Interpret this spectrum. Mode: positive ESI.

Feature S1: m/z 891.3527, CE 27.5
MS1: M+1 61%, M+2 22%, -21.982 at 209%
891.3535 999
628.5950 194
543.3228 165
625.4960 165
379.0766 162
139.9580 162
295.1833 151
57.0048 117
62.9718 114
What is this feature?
Tentative composition C53H58NaO7P2+. Another ion of the same compound would help confirm this. Elutes at 13.0 min.

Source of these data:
Instrument: Thermo Q Exactive Orbitrap
Study design: Heart lipidomics of wild type and CHCHD10 S55L heterozygous knock-in mice fed a control or high fat diet from in utero until 75 days. The study tests how high fat diet alters the heart lipid profile in mutant versus wild type mice.
Run details: run type: pooled QC; method: positive mode; genotype: CHCHD10 S55L Het; chromatography: Reversed phase; Imtakt Cadenza CD-C18 (150 x 2.1mm, 3um); material: Heart
Title: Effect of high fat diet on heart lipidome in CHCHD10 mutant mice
